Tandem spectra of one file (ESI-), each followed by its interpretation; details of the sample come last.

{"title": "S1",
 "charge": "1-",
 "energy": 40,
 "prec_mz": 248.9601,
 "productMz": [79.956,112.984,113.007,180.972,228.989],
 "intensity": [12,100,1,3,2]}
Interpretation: Reads as salt cluster ion (C4O4F6Na-). Estimated probability 0.97. It comes off at 8.2 min.

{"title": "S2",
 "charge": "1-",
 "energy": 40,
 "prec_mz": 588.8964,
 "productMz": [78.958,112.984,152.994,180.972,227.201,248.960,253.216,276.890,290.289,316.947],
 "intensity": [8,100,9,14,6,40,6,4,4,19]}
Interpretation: Reads as inorganic or metal-containing ion. Estimated probability 0.80. It comes off at 8.3 min.

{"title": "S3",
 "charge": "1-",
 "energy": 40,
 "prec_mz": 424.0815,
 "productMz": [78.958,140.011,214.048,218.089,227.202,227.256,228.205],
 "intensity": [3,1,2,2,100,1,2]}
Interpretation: Reads as multiply charged ion. Another ion of the same compound would help confirm this. Estimated probability 0.90. The spectrum may be mixed. It comes off at 8.3 min.

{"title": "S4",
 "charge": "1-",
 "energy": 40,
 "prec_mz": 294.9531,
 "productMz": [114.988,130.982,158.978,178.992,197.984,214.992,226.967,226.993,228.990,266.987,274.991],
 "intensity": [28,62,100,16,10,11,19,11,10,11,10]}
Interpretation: Reads as inorganic or metal-containing ion. Estimated probability 0.80. The spectrum may be mixed. It comes off at 8.3 min.

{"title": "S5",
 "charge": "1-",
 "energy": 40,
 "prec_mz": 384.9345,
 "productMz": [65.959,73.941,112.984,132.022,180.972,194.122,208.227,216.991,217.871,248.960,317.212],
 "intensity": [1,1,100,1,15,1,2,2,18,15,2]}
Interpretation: Reads as salt cluster ion (C6O6F9Na2-). Estimated probability 0.96. It comes off at 8.3 min.

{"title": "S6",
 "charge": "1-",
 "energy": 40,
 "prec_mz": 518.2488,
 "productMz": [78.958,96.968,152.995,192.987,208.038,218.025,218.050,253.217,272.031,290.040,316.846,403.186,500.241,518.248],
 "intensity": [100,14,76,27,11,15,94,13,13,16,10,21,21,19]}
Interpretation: Tentatively the lipid LPS 16:0 (C22H44NO9P, [M+Na-2H]-). Another ion of the same compound would help confirm this. Estimated probability 0.66. It comes off at 8.3 min.
Peak formulas, by exact mass: 78.958 O3P-; 96.968 H2O4P-; 192.987 C3H7NaO6P-; 253.217 C16H29O2-; 290.040 C8H14NNaO7P-; 500.241 C22H40NNaO8P- (loss of H2O); 518.248 precursor

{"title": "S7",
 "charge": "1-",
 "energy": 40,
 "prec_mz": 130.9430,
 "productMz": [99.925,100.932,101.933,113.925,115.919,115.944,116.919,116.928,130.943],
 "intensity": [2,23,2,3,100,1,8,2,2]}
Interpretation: Reads as inorganic or metal-containing ion. Estimated probability 0.80. It comes off at 8.3 min.

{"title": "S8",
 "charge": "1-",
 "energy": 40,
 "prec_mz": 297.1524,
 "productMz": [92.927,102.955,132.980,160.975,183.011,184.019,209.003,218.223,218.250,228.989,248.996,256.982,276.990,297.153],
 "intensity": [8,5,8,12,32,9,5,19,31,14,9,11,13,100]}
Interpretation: The ion is C16H25O3S-. This scan alone may not settle the call. The spectrum may be mixed. It comes off at 8.3 min.

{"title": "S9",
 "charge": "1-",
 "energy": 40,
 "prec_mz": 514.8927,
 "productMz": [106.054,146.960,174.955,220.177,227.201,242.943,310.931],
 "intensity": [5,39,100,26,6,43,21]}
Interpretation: Reads as inorganic or metal-containing ion. This scan alone may not settle the call. Estimated probability 0.78. It comes off at 8.3 min.

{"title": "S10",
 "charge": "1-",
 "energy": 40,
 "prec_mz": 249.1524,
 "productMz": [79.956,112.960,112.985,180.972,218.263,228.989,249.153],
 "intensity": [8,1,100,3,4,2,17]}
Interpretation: The ion is C12H25O3S-. Much of the strong signal is not assigned to this ion. The spectrum may be mixed. It comes off at 8.3 min.

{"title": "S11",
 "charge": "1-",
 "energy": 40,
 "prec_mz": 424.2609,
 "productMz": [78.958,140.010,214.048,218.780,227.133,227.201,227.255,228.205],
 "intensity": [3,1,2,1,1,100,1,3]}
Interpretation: Candidate ion formulas, none certain: C25H34N3O3- (score 0.31, explains 74%). The spectrum may be mixed. It comes off at 8.3 min.

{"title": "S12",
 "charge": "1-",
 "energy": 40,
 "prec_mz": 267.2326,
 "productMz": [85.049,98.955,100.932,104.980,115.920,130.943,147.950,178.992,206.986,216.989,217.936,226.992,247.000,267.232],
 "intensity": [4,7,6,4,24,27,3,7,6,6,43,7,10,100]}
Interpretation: The ion is C17H31O2-. May be an in-source fragment. The spectrum may be mixed. It comes off at 8.3 min.

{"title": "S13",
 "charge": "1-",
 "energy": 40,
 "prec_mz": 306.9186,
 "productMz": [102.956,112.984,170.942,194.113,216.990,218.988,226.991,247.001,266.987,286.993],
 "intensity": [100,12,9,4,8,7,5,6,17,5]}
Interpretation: Reads as inorganic or metal-containing ion. Estimated probability 0.80. It comes off at 8.3 min.

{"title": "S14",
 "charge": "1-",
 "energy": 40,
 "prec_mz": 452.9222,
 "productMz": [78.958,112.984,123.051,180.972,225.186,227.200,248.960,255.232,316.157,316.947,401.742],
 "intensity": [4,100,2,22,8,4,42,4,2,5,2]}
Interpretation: Reads as inorganic or metal-containing ion. Estimated probability 0.80. It comes off at 8.3 min.

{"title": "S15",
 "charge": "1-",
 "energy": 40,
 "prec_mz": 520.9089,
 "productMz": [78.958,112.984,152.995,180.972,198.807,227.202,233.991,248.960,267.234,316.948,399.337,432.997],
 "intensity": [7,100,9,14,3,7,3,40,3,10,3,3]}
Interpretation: Reads as inorganic or metal-containing ion. Estimated probability 0.80. It comes off at 8.3 min.

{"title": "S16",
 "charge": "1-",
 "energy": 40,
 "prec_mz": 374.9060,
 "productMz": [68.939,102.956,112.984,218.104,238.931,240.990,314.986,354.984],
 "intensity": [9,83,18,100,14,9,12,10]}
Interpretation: Reads as salt cluster ion (C5H5O10ClNa5-). This scan alone may not settle the call. Estimated probability 0.95. It comes off at 8.3 min.

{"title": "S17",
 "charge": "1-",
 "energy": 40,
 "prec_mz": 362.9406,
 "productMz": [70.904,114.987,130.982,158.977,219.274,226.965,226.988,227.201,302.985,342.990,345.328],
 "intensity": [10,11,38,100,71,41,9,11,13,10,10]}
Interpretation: Reads as inorganic or metal-containing ion. Estimated probability 0.80. It comes off at 8.3 min.

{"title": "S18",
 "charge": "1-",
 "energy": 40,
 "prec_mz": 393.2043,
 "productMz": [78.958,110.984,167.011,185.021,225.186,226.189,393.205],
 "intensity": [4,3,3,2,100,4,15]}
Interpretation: C18H34O7P-; most likely C18H35O7P as [M-H]-. No structure assigned. Class: Glycerophospholipids. Estimated probability 0.82. It comes off at 8.3 min.
Chance of each structure for C18H35O7P [M-H]-: CCCCC=CCCCCCCCC(=O)OCC(O)COP(=O)(O)OC (in silico) 0.11; CCCCC=CCCCCCCCC(=O)OC(CO)COP(=O)(O)OC (in silico) 0.07; none of these 0.82
Peak formulas, by exact mass: 225.186 C14H25O2-; 393.205 precursor

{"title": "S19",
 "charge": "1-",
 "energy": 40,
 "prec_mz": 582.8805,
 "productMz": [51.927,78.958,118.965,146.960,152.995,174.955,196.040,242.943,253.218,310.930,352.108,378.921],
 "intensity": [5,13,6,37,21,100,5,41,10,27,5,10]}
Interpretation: Reads as inorganic or metal-containing ion. Estimated probability 0.80. It comes off at 8.3 min.

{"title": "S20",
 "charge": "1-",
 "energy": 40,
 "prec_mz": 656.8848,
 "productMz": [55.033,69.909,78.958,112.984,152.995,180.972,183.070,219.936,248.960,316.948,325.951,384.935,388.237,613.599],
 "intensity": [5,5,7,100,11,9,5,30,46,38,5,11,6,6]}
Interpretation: Reads as inorganic or metal-containing ion. Estimated probability 0.80. It comes off at 8.3 min.

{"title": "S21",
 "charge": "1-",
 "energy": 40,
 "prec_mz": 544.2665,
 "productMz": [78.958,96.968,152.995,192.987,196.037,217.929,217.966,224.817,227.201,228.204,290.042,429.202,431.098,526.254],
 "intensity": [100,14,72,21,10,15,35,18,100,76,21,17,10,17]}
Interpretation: Probably LPS 18:1, C24H46NO9P, as [M+Na-2H]-. Another ion of the same compound would help confirm this. Estimated probability 0.86. The spectrum may be mixed. It comes off at 8.3 min.
Peak formulas, by exact mass: 78.958 O3P-; 96.968 H2O4P-; 192.987 C3H7NaO6P-; 227.201 C14H27O2-; 526.254 C24H42NNaO8P- (loss of H2O)

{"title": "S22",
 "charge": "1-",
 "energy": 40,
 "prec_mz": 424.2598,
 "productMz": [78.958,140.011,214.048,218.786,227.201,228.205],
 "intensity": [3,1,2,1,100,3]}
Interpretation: Candidate ion formulas, none certain: C25H34N3O3- (score 0.38, explains 84%). The spectrum may be mixed. It comes off at 8.3 min.

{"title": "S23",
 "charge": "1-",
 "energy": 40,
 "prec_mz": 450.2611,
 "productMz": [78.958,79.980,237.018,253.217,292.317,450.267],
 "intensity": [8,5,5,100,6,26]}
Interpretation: Probably LPE 16:1, C21H42NO7P, as [M-H]-. Estimated probability 0.72. It comes off at 8.3 min.
Peak formulas, by exact mass: 78.958 O3P-; 253.217 C16H29O2-

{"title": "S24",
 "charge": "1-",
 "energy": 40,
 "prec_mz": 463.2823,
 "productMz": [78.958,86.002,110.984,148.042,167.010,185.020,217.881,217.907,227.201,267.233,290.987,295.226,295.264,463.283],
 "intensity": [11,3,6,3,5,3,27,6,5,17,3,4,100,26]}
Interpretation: C23H44O7P-; most likely C23H45O7P as [M-H]-. No structure assigned. Class: Glycerophospholipids. Estimated probability 0.90. It comes off at 8.2 min.
Peak formulas, by exact mass: 78.958 O3P-; 110.984 CH4O4P-; 167.010 C4H8O5P-; 227.201 C14H27O2-; 267.233 C17H31O2-; 295.226 C18H31O3-; 295.264 C19H35O2-; 463.283 precursor

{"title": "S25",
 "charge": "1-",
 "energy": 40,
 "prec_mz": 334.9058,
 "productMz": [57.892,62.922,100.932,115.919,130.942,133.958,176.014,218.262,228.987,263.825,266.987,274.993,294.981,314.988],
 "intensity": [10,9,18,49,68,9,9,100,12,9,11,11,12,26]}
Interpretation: Reads as inorganic or metal-containing ion. This scan alone may not settle the call. Estimated probability 0.78. It comes off at 8.4 min.

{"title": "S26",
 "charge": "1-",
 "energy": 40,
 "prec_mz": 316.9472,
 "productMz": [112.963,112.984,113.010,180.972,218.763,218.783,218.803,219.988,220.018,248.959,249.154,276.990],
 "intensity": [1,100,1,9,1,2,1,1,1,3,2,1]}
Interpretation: Reads as salt cluster ion (C5HO6F6Na2-). Estimated probability 0.95. It comes off at 8.2 min.

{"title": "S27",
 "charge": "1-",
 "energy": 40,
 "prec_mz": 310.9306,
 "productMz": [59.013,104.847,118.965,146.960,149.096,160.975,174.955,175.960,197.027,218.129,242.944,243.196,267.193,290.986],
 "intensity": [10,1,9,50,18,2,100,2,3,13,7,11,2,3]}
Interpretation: Reads as inorganic or metal-containing ion. Estimated probability 0.80. It comes off at 8.3 min.

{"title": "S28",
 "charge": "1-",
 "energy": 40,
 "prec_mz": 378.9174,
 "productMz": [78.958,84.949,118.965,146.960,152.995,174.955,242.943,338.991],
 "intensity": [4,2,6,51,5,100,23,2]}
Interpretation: Reads as inorganic or metal-containing ion. Estimated probability 0.80. It comes off at 8.3 min.

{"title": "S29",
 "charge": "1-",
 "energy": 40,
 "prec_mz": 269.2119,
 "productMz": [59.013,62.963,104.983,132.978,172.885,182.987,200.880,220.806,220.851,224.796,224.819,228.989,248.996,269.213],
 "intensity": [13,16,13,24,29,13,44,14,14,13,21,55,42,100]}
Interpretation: Tentative composition C16H29O3-. May be an in-source fragment. Much of the strong signal is not assigned to this ion. The spectrum may be mixed. It comes off at 8.3 min.

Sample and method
Source: Edwardsiella tarda
MS platform: Agilent 6470A
This injection: time: 5 h; treatment: exogenous L-arginine; material: Bacterial cells; medium: M9 minimal medium; strain: ATCC 15947; sample source: Wild-type
Title: Impact of Exogenous Arginine Addition on the Bacterial Metabolome
Accession: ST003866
